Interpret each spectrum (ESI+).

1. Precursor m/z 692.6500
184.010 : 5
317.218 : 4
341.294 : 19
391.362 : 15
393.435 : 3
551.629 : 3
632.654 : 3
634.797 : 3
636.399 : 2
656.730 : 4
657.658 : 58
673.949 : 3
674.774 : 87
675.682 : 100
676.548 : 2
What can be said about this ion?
Reads as inorganic or metal-containing ion. Retention time: 64.9 min.

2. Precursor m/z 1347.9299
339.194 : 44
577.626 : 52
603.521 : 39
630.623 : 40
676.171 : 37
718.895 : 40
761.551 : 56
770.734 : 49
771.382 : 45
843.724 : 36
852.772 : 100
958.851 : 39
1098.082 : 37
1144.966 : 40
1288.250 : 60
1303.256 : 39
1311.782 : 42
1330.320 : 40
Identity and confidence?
Tentative composition C71H138NaO17P2+. Some main peaks are unassigned, so the spectrum may be mixed. Retention time: 65.1 min.

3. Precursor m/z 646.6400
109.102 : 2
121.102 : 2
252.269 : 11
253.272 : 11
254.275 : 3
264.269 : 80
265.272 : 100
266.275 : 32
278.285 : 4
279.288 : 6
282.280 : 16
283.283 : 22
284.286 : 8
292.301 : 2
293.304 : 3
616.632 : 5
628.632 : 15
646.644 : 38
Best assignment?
Losses from the precursor: H2O to 628.632. Tentative composition C43H82NO2+. What was isolated is the M+2 isotope of that ion. Retention time: 65.2 min.

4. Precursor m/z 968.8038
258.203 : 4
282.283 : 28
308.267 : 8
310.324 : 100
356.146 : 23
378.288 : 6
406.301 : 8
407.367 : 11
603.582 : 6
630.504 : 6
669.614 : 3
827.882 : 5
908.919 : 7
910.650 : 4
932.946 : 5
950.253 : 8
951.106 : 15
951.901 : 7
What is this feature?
Likely formula C57H110NO8P ([M+H]+, ion C57H111NO8P+). Retention time: 65.3 min.

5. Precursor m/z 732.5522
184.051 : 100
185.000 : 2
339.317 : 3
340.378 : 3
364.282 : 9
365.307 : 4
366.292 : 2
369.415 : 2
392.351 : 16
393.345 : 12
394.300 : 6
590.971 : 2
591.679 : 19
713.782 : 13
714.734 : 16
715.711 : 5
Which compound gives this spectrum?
Tentative composition C40H79NO8P+. Class: Glycerophospholipids. Retention time: 65.4 min.

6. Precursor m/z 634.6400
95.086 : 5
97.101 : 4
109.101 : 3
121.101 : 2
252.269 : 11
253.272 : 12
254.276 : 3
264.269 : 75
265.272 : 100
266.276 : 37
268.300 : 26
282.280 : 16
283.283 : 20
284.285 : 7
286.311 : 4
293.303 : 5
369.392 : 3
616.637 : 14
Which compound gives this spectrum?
Tentative composition C42H82NO2+. What was isolated is the M+2 isotope of that ion. Retention time: 65.9 min.

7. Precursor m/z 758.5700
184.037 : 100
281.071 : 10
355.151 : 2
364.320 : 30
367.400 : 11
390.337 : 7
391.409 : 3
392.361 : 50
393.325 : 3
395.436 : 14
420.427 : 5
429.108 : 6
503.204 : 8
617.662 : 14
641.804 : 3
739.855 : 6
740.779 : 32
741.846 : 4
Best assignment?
Tentative composition C42H81NO8P+. Class: Glycerophospholipids. Retention time: 66.0 min.

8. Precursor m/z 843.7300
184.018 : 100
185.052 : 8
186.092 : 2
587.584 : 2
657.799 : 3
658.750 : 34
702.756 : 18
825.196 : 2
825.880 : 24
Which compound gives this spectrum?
Tentative composition C49H100N2O6P+. Retention time: 66.2 min.

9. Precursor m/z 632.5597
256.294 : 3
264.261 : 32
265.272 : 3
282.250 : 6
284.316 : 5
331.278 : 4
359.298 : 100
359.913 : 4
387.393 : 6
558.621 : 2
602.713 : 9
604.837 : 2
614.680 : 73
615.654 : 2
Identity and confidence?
Tentative composition C40H74NO4+. This scan alone may not settle the call. Some main peaks are unassigned, so the spectrum may be mixed. Retention time: 66.8 min.

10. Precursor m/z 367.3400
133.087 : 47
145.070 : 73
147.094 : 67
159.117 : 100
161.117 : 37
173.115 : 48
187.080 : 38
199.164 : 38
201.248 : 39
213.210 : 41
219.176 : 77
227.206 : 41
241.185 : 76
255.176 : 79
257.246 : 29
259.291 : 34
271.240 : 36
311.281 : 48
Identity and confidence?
Low-mass fragments fit 159.117 C12H15+. No formula scored well. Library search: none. Retention time: 67.4 min.

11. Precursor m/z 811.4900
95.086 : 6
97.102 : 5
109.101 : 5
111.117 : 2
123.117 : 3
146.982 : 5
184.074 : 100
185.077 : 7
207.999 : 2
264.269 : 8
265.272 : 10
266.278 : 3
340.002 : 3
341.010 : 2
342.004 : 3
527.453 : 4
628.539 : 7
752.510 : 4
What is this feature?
Low-mass fragments fit 97.102 C7H13+, 95.086 C7H11+. No formula scored well. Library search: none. Retention time: 67.5 min.

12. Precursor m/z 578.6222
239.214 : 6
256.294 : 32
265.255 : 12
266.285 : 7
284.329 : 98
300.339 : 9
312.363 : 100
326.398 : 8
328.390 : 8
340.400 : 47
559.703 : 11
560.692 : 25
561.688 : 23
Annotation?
Tentative composition C39H80NO+. Retention time: 67.7 min.

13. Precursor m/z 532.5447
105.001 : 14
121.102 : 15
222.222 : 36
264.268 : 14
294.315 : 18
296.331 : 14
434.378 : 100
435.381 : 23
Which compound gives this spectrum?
Tentative composition C36H70NO+. Retention time: 67.9 min.

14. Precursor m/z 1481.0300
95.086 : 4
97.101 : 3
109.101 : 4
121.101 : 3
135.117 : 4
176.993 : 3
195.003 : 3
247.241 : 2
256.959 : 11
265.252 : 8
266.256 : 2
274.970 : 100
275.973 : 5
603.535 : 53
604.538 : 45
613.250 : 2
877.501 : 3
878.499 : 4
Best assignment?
A weak lead: CL 72:4, C81H150O17P2, [M+Na]+. What was isolated is the M+1 isotope of that ion. Retention time: 67.9 min.

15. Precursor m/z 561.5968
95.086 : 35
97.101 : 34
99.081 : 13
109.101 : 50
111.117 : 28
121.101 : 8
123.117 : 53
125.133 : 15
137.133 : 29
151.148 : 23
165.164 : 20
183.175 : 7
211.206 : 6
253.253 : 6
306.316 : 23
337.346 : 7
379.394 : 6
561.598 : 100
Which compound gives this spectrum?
Tentative composition C39H77O+. Retention time: 68.1 min.
Chance of each structure for C39H76O [M+H]+: nonatriacont-30-en-2-one, CCCCCCCCC=CCCCCCCCCCCCCCCCCCCCCCCCCCCCC(C)=O: 35%; not listed: 65%

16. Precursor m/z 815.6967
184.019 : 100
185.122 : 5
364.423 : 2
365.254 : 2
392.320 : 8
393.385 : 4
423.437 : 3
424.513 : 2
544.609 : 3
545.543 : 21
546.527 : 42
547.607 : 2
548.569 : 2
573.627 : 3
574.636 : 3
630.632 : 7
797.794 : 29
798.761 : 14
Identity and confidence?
Tentative composition C47H96N2O6P+. This scan alone may not settle the call. Retention time: 68.3 min.

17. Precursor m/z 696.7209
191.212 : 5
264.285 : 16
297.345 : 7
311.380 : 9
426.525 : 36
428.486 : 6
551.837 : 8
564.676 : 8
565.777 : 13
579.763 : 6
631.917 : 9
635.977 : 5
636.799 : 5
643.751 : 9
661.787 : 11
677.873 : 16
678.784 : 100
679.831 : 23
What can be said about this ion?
Reads as inorganic or metal-containing ion. Retention time: 68.5 min.

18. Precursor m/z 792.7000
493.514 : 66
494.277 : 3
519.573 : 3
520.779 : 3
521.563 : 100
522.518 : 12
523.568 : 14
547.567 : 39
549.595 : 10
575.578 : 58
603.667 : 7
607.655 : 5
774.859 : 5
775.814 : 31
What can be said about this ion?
Tentative composition C49H92NO6+. What was isolated is the M+2 isotope of that ion. Retention time: 68.6 min.

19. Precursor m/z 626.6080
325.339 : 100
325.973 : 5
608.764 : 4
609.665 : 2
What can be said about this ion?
Tentative composition C39H80NO4+. Some main peaks are unassigned, so the spectrum may be mixed. Retention time: 68.7 min.

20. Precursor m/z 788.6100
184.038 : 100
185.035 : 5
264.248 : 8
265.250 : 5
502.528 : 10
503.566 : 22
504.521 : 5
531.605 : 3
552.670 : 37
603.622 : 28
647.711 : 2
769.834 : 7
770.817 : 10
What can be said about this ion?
Tentative composition C44H85NO8P+. What was isolated is the M+2 isotope of that ion. Retention time: 68.8 min.

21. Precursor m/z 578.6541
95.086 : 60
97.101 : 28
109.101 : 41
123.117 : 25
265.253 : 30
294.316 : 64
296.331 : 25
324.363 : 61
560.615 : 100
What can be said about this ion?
Low-mass fragments fit 123.117 C9H15+, 109.101 C8H13+, 97.101 C7H13+, 95.086 C7H11+. No formula scored well. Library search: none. Retention time: 68.9 min.

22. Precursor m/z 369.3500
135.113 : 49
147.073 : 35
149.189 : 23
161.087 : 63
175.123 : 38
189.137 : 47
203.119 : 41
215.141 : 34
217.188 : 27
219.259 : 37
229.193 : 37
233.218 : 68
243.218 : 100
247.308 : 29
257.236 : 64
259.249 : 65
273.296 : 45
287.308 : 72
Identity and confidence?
Composition C27H45+; not identified further. This scan alone may not settle the call. Some main peaks are unassigned, so the spectrum may be mixed. Retention time: 69.0 min.

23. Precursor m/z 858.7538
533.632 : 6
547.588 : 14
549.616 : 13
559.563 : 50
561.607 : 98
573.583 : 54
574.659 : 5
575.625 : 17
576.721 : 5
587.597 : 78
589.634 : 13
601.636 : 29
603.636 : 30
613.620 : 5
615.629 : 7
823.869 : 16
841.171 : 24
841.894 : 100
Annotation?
Tentative composition C54H100NO6+. Retention time: 69.5 min.

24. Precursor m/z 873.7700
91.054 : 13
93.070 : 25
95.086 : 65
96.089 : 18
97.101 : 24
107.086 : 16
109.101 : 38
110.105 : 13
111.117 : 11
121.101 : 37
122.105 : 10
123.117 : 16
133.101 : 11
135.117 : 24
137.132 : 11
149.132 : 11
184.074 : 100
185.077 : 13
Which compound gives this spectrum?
Low-mass fragments fit 135.117 C10H15+, 123.117 C9H15+, 121.101 C9H13+, 109.101 C8H13+, 107.086 C8H11+, 97.101 C7H13+, 95.086 C7H11+, 93.070 C7H9+. No formula scored well. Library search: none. Retention time: 69.5 min.

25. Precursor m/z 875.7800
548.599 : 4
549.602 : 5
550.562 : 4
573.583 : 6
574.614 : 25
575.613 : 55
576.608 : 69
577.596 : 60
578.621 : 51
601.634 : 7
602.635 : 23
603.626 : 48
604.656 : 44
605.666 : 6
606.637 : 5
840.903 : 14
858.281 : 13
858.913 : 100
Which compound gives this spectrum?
Tentative composition C54H103N2O6+. This ion alone may not settle the call. Retention time: 69.9 min.

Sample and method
Sample origin: Homo sapiens
MS platform: LTQ Orbitrap Velos
This injection: material: primary human airway epithelial cells; time: 36 h; method: lipidomics, positive mode, LC-MS/MS, LTQ Orbitrap Velos; treatment: mock infection; extract: MPLEx chloroform/methanol, lipid phase
Dataset: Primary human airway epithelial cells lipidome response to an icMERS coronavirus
